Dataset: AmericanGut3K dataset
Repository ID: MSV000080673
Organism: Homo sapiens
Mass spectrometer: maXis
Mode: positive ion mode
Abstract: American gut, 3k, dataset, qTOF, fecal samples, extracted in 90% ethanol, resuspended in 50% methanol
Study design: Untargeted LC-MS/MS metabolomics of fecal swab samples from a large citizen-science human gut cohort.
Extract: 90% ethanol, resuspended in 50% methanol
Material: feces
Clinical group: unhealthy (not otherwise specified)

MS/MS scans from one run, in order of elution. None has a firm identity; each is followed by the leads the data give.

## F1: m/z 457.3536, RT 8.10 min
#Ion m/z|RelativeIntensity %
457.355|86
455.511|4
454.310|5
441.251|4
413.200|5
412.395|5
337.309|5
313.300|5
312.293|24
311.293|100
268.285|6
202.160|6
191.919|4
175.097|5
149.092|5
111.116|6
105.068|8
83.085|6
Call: Ion formula probably C26H49O6+.
Candidates for C26H48O6 [M+H]+, with the chance of each: 6-(2-octadecanoyloxyethoxy)-6-oxohexanoic acid, CCCCCCCCCCCCCCCCCC(=O)OCCOC(=O)CCCCC(=O)O, p=45% | something else, p=55%
Fragment ions: 83.085 = C6H11+ | 111.116 = C8H15+ | 175.097 = C8H15O4+ | 311.293 = C20H39O2+ | 337.309 = C22H41O2+ | 457.355 = precursor

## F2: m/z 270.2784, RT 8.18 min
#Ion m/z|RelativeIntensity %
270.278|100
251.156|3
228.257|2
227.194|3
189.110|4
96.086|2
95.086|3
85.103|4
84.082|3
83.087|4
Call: Ion formula probably C17H36NO+.

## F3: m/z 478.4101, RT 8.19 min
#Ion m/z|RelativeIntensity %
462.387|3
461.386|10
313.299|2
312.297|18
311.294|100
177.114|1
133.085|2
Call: Composition C26H56NO6+; not identified further. Much of the strong signal is not assigned to this ion.

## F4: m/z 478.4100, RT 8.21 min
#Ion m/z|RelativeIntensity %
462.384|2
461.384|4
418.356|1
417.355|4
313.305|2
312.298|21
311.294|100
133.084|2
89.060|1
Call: Composition C26H56NO6+; not identified further. Much of the strong signal is not assigned to this ion.

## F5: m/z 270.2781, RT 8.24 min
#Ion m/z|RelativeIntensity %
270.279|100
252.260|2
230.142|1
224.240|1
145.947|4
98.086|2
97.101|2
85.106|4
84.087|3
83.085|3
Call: Composition C17H36NO+; not identified further. This scan alone may not settle the call.

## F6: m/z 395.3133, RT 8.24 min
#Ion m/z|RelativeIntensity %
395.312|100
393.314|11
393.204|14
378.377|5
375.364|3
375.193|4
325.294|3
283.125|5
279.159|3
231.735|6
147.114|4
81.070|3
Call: Ion formula probably C24H43O4+. This scan alone may not settle the call.

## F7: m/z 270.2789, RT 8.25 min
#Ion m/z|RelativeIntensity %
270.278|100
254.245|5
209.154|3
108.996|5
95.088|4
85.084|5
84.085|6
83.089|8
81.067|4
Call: Ion formula probably C17H36NO+.

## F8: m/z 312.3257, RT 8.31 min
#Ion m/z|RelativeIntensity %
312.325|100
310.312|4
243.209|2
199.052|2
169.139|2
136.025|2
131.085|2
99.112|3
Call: Ion formula probably C20H42NO+.

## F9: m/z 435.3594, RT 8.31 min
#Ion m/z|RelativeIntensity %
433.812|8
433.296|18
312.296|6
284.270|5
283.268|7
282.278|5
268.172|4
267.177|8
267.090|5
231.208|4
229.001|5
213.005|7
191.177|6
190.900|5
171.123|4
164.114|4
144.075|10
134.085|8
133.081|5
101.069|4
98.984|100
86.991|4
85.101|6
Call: [M+H]+ of C24H51O4P; a weak lead is Tris(2-ethylhexyl)phosphate, CCCCC(CC)COP(=O)(OCC(CC)CCCC)OCC(CC)CCCC or something close to it.
Candidates for C24H51O4P [M+H]+, with the chance of each: Tris(2-ethylhexyl)phosphate, CCCCC(CC)COP(=O)(OCC(CC)CCCC)OCC(CC)CCCC, p=39% | didodecyl hydrogen phosphate, CCCCCCCCCCCCOP(=O)(O)OCCCCCCCCCCCC, p=8% | trioctyl phosphate, CCCCCCCCOP(=O)(OCCCCCCCC)OCCCCCCCC, p=4% | tetracosyl dihydrogen phosphate, CCCCCCCCCCCCCCCCCCCCCCCCOP(=O)(O)O, p=3% | something else, p=46%
Fragment ions: 85.101 = C6H13+ | 98.984 = H4O4P+

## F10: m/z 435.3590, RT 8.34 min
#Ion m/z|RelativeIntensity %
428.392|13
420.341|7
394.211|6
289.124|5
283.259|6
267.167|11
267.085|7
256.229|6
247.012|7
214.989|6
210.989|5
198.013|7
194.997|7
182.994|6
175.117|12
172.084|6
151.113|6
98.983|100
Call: [M+H]+ of C24H51O4P; a weak lead is Tris(2-ethylhexyl)phosphate, CCCCC(CC)COP(=O)(OCC(CC)CCCC)OCC(CC)CCCC or something close to it.
Candidates for C24H51O4P [M+H]+, with the chance of each: Tris(2-ethylhexyl)phosphate, CCCCC(CC)COP(=O)(OCC(CC)CCCC)OCC(CC)CCCC, p=39% | didodecyl hydrogen phosphate, CCCCCCCCCCCCOP(=O)(O)OCCCCCCCCCCCC, p=8% | trioctyl phosphate, CCCCCCCCOP(=O)(OCCCCCCCC)OCCCCCCCC, p=6% | something else, p=47%
Fragment ions: 98.983 = H4O4P+

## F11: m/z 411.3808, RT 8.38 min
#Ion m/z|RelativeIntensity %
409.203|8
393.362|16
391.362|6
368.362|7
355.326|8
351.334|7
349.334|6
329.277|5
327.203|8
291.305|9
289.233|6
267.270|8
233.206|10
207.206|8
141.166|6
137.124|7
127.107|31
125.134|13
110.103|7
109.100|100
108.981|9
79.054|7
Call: Ion formula probably C26H51O3+. This scan alone may not settle the call.
Candidates for C26H50O3 [M+H]+, with the chance of each: 4-(oxolan-2-yl)butan-2-yl octadecanoate, CCCCCCCCCCCCCCCCCC(=O)OC(C)CCC1CCCO1, p=11% | 6-(oxiran-2-yl)hexyl octadecanoate, CCCCCCCCCCCCCCCCCC(=O)OCCCCCCC1CO1, p=5% | something else, p=84%
Fragment ions: 79.054 = C6H7+ | 109.100 = C8H13+ | 291.305 = C21H39+

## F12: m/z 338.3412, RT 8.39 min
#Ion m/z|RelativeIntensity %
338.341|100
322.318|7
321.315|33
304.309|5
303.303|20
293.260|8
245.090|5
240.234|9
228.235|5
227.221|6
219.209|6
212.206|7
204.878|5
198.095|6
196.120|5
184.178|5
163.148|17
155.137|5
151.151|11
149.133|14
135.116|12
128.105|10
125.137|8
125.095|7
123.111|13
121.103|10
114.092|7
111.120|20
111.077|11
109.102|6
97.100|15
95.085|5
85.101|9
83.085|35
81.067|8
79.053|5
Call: Composition C22H44NO+; not identified further.

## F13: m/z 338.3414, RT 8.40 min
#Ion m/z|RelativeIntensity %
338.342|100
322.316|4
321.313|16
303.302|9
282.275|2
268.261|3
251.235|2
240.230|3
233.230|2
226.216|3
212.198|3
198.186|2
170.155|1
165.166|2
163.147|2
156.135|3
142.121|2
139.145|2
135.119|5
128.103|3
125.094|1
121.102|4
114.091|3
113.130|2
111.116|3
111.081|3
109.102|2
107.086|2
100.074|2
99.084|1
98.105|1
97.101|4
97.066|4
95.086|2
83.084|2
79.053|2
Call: Composition C22H44NO+; not identified further. This scan alone may not settle the call.

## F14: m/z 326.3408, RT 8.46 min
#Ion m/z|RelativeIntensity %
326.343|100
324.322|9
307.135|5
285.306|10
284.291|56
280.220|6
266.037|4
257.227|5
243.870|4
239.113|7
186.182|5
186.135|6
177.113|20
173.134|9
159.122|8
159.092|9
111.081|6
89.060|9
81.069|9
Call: Ion formula probably C21H44NO+. This scan alone may not settle the call.

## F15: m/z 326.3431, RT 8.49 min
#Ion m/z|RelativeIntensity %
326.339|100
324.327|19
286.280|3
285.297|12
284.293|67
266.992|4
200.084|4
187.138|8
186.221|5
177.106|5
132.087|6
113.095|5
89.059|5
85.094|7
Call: Ion formula probably C21H44NO+. This scan alone may not settle the call.
Candidates for C21H43NO [M+H]+, with the chance of each: N-propan-2-yloctadecanamide, CCCCCCCCCCCCCCCCCC(=O)NC(C)C, p=10% | 16-methyl-N-propan-2-ylheptadecanamide, CC(C)CCCCCCCCCCCCCCC(=O)NC(C)C, p=5% | something else, p=85%
Fragment ions: 113.095 = C7H13O+ | 186.221 = C12H28N+ | 284.293 = C18H38NO+ | 326.339 = precursor

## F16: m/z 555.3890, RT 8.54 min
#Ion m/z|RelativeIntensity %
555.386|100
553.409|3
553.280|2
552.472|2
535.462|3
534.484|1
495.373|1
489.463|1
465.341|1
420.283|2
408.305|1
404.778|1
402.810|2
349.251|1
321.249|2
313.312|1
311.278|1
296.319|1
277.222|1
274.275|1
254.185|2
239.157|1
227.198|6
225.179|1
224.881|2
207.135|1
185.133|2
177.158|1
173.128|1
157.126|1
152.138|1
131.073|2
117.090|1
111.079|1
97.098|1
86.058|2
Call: Ion formula probably C29H56NaO8+. Another ion of the same compound would help confirm this.
